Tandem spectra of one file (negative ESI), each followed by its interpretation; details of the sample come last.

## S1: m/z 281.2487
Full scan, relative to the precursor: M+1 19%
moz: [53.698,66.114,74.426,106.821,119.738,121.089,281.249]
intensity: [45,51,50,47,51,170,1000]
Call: Ion formula C18H33O2-; adduct and structure open. A better scan would help confirm this. It comes off at 6.9 min. Collision energy 77.

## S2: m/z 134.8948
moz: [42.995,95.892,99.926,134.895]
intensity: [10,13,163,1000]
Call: Likely inorganic or metal-containing ion. A better scan would help confirm this. The spectrum may be mixed. It comes off at 6.9 min. Collision energy 77.

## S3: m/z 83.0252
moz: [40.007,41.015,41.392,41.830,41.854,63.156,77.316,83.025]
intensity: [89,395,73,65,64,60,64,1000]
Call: Precursor loses C2H2O to 41.015. Ion C3H3N2O-, likely [M-H]- of C3H4N2O; structure open. It comes off at 6.9 min. Collision energy 77.
Possible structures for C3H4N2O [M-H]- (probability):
  N-cyanoacetamide, CC(=O)NC#N: 45%
  something else: 55%

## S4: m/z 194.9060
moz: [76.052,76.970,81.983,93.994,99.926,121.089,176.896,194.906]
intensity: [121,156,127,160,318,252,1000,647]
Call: Likely inorganic or metal-containing ion. It comes off at 6.9 min. Collision energy 77.

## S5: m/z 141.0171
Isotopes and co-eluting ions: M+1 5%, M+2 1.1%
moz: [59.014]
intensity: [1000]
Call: Tentative composition C4H6NaO4-. Another ion of the same compound would help confirm this. It comes off at 6.9 min. Collision energy 77.

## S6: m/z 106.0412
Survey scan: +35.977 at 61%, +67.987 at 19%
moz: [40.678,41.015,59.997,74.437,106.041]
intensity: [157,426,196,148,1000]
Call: Ion C5H4N3-, likely [M-H]- of C5H5N3; structure open. It comes off at 6.9 min. Collision energy 77.

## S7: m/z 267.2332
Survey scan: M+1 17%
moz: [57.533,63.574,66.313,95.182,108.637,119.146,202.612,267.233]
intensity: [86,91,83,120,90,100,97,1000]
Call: Ion formula C17H31O2-; adduct and structure open. A better scan would help confirm this. It comes off at 6.9 min. Collision energy 77.

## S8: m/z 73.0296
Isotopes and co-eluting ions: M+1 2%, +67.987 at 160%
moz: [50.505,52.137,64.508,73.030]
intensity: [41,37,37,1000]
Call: Ion formula C3H5O2-; adduct and structure open. A better scan would help confirm this. It comes off at 6.9 min. Collision energy 77.

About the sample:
Organism: Escherichia coli
Mass spectrometer: Thermo Orbitrap Exploris 240
Dose: 4x MIC
Material: bacterial cell pellet
Strain: clinical isolate
Time: 2 h
Title: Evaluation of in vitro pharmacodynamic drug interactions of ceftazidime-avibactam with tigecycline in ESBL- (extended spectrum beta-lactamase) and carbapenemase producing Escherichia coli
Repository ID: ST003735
